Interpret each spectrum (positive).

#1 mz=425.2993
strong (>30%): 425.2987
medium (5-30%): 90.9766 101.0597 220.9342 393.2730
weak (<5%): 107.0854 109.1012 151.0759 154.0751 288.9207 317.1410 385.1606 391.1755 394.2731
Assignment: Losses from the precursor: CH4O to 393.2730. Low-mass fragments fit 109.1012 C8H13+, 107.0854 C8H11+. No confident formula. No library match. Retention 464 s.

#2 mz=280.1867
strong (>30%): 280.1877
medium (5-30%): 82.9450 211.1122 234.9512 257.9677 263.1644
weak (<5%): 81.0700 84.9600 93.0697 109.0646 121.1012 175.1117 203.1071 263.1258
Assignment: Low-mass fragments fit 81.0700 C6H9+. No confident formula. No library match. Retention 464 s.

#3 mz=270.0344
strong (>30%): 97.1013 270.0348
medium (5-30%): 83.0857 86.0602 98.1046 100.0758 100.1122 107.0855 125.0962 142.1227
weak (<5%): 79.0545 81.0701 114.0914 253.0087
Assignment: Ranked ion formulas (unconfirmed): C12H13ClNO2S+ (score 0.46, explains 76%). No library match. Retention 464 s.

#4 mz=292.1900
strong (>30%): 81.0701 [C6H9+] 107.0856 [C8H11+] 109.0649 [C7H9O+] 292.1902 [precursor]
medium (5-30%): 79.0544 [C6H7+] 82.0734 135.0803 [C9H11O+] 152.1071 [C9H14NO+] 153.0909 [C9H13O2+] 184.1331 [C10H18NO2+] 185.1365 232.1691 [C15H22NO+ (C2H4O2 lost)] 252.1568 275.1633 [C17H23O3+ (NH3 lost)]
Assignment: Ion formula probably C17H26NO3+. Retention 465 s.

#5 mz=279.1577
strong (>30%): 80.9480 149.0233 [C8H5O3+] 233.1535 [C15H21O2+ (CH2O2 lost)] 261.1475 [C16H21O3+ (H2O lost)] 279.1582 [precursor]
medium (5-30%): 93.0699 [C7H9+] 95.0858 [C7H11+] 107.0851 [C8H11+] 119.0856 [C9H11+] 159.1170 [C12H15+] 173.1334 [C13H17+] 201.1273 [C14H17O+ (C2H6O3 lost)] 205.0868 [C12H13O3+ (C4H10O lost)] 219.1392 [C14H19O2+ (C2H4O2 lost)]
Assignment: Ion formula probably C16H23O4+. Retention 471 s.

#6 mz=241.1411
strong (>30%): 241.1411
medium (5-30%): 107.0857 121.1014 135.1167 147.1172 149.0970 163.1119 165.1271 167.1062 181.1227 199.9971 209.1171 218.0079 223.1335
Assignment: No confident formula. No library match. Retention 472 s.

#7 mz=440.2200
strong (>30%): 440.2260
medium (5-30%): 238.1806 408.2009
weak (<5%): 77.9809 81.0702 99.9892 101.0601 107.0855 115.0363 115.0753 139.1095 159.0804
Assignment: Low-mass fragments fit 107.0855 C8H11+, 101.0601 C5H9O2+, 81.0702 C6H9+. No confident formula. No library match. Retention 473 s.

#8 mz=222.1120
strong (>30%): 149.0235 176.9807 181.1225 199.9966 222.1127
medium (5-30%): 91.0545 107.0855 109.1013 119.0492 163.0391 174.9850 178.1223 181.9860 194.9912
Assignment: Ion formula probably C12H16NO3+. This scan alone may not settle the call. Much of the strong signal is not assigned to this ion. Retention 473 s.

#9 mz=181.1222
strong (>30%): 181.1223 [precursor]
medium (5-30%): 95.0493 [C6H7O+ (C5H10O lost)] 95.0856 [C7H11+ (C4H6O2 lost)] 107.0856 [C8H11+ (C3H6O2 lost)] 116.9717 121.1011 [C9H13+ (C2H4O2 lost)] 123.0804 [C8H11O+ (C3H6O lost)] 135.1169 [C10H15+ (CH2O2 lost)] 139.0390 140.0685 145.1015 [C11H13+ (2 H2O lost)] 163.1119 [C11H15O+ (H2O lost)] 176.9807
weak (<5%): 121.0285
Assignment: C11H17O2+; most likely C11H16O2 as [M+H]+. No structure assigned. Retention 474 s.
Ranked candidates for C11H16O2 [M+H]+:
- 17% Dihydroactinidiolide, CC1(C)CCCC2(C)OC(=O)C=C12
- 83% not listed

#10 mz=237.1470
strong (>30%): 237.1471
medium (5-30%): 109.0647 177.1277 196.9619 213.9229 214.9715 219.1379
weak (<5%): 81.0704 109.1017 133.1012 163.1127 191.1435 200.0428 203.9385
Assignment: Ion formula C14H21O3+; adduct and structure open. This scan alone may not settle the call. Retention 475 s.

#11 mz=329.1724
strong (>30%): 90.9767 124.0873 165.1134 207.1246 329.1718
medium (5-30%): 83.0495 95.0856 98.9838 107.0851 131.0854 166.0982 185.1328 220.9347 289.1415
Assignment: Low-mass fragments fit 131.0854 C10H11+, 107.0851 C8H11+, 95.0856 C7H11+, 83.0495 C5H7O+. No confident formula. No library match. Retention 477 s.

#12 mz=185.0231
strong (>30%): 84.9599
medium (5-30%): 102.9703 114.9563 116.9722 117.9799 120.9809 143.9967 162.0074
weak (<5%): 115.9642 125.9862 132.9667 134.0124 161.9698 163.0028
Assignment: Reads as calcium adduct ion (CaC5H9N2O3+). Retention 477 s.

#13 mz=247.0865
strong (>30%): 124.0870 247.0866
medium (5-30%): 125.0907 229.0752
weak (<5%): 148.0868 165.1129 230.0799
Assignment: Ranked ion formulas (unconfirmed): C8H15N4O3S+ (score 0.43, explains 68%). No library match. Retention 479 s.

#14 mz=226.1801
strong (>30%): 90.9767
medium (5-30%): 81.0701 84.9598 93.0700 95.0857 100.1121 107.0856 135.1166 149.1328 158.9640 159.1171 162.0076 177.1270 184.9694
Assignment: Ion formula probably C13H24NO2+. Much of the strong signal is not assigned to this ion. Retention 479 s.

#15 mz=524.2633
strong (>30%): 436.2484 [C27H34NO4+ (C3H4O3 lost)] 524.2640 [precursor]
medium (5-30%): 394.2375 [C25H32NO3+] 420.2531 [C27H34NO3+] 421.2534 437.2524
weak (<5%): 112.9044 123.0795 [C8H11O+] 133.1012 [C10H13+] 137.0592 [C8H9O2+] 147.1041 198.1270 [C14H16N+] 326.7803 395.2442
Assignment: Ion formula probably C30H38NO7+. Retention 479 s.

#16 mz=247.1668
strong (>30%): 124.0870 [C6H10N3+]
medium (5-30%): 125.0906
weak (<5%): 148.0867 [C8H10N3+ (C4H9N3 lost)] 229.0756 247.1678 [precursor]
Assignment: Ion formula probably C12H19N6+. Retention 479 s.

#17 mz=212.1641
strong (>30%): 81.0701 [C6H9+] 88.0759 [C4H10NO+] 88.9527 93.0700 [C7H9+] 107.0855 [C8H11+] 133.1013 [C10H13+ (C2H9NO2 lost)] 135.1167 [C10H15+ (C2H7NO2 lost)] 145.0429 149.1327 [C11H17+ (CH5NO2 lost)] 159.1170 [C12H15+ (2 H2O + NH3 lost)] 177.1281 [C12H17O+ (H2O + NH3 lost)] 195.1380 [C12H19O2+ (NH3 lost)]
medium (5-30%): 79.0547 [C6H7+] 95.0855 [C7H11+]
Assignment: C12H22NO2+; most likely C12H21NO2 as [M+H]+. No structure assigned. Retention 480 s.

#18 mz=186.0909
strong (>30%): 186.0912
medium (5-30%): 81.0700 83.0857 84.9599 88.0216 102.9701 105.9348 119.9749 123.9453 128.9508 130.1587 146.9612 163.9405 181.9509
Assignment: Ion formula probably C12H12NO+. Another ion of the same compound would help confirm this. Retention 481 s.

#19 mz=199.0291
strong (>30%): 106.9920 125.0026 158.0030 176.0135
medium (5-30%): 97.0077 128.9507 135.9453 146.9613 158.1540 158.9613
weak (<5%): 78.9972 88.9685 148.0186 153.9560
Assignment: Reads as iron adduct ion (FeC7H13NO2+). This scan alone may not settle the call. Retention 483 s.

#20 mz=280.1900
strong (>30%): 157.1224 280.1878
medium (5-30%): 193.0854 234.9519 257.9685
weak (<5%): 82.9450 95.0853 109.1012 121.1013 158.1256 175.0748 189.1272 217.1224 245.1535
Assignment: Low-mass fragments fit 121.1013 C9H13+, 109.1012 C8H13+, 95.0853 C7H11+. No confident formula. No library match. Retention 483 s.

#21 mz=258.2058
strong (>30%): 81.0701 [C6H9+] 85.0650 [C5H9O+] 95.0856 [C7H11+] 147.1168 [C11H15+] 165.1276 [C11H17O+ (C3H11NO2 lost)] 183.1383 [C11H19O2+ (C3H9NO lost)] 200.1646 [C11H22NO2+ (C3H6O lost)] 240.2687
medium (5-30%): 83.0857 [C6H11+] 121.1014 [C9H13+] 201.1484 [C11H21O3+ (C3H7N lost)] 201.1678 234.9520 240.1957 [C14H26NO2+ (H2O lost)]
Assignment: Ion formula probably C14H28NO3+. Retention 485 s.

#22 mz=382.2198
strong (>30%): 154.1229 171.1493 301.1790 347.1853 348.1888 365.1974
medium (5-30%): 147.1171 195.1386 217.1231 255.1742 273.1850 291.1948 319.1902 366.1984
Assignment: Low-mass fragments fit 147.1171 C11H15+. No confident formula. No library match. Retention 486 s.

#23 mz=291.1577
strong (>30%): 219.1746 [C15H23O+ (C2O3 lost)] 291.1573 [precursor]
medium (5-30%): 90.9766 145.1009 [C11H13+] 173.1334 [C13H17+] 245.1545 [C16H21O2+ (CH2O2 lost)] 273.1483 [C17H21O3+ (H2O lost)]
weak (<5%): 107.0856 121.1010 [C9H13+] 151.0751 [C9H11O2+] 171.1175 185.1330 189.1286 [C13H17O+] 273.1843
Assignment: Ion formula probably C17H23O4+. This scan alone may not settle the call. Retention 486 s.

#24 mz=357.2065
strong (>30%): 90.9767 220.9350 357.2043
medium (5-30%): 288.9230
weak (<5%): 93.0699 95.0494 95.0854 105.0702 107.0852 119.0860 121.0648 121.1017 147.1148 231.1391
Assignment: Low-mass fragments fit 121.1017 C9H13+, 119.0860 C9H11+, 107.0852 C8H11+, 105.0702 C8H9+, 95.0854 C7H11+, 93.0699 C7H9+. No confident formula. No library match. Retention 487 s.

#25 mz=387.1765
strong (>30%): 387.1758 [precursor]
medium (5-30%): 81.0700 [C6H9+] 93.0700 [C7H9+] 95.0492 [C6H7O+] 133.1006 [C10H13+] 309.1820 [C19H26NaO2+ (CH2O4 lost)] 336.9147 343.1907 346.9006 347.1841 364.9103
weak (<5%): 217.0834 [C11H14NaO3+]
Assignment: Ion formula probably C20H28NaO6+. Retention 487 s.

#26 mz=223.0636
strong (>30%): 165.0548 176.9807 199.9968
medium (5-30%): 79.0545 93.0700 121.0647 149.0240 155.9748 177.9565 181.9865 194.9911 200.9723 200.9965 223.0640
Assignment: Low-mass fragments fit 93.0700 C7H9+, 79.0545 C6H7+. No confident formula. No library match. Retention 487 s.

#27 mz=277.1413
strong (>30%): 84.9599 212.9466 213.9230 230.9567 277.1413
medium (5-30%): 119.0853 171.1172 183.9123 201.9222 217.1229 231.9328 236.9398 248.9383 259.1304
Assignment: Losses from the precursor: H2O to 259.1304. Low-mass fragments fit 119.0853 C9H11+. No confident formula. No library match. Retention 488 s.

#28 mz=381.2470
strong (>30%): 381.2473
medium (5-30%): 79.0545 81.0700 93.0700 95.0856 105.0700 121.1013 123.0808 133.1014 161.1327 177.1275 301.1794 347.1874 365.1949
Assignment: Low-mass fragments fit 161.1327 C12H17+, 133.1014 C10H13+, 121.1013 C9H13+, 105.0700 C8H9+, 95.0856 C7H11+, 93.0700 C7H9+, 81.0700 C6H9+, 79.0545 C6H7+. No confident formula. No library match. Retention 488 s.

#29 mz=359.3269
strong (>30%): 240.2323 [C15H30NO+]
medium (5-30%): 241.2357 359.3218
weak (<5%): 95.0857 120.1020 201.1149 233.1394
Assignment: [M]+ of C20H43N2O3; probably CCCCCCCCCCCC(=O)NCCC[N+](C)(C)CC(O)CO or a near isomer. Likely class: Fatty Acyls. Retention 490 s.
Ranked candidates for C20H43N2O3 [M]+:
- 74% CCCCCCCCCCCC(=O)NCCC[N+](C)(C)CC(O)CO
- 26% not listed

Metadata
Source given for the study: environmental samples
Mass spectrometer: Q Exactive
Preparation in this study: Seawater extracted on PPL solid-phase cartridges, eluted with methanol; LC-MS/MS in positive mode on a Q Exactive.
This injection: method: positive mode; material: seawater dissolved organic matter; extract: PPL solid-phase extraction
Data set: Marine DOM Hawaii K-Bay Survey
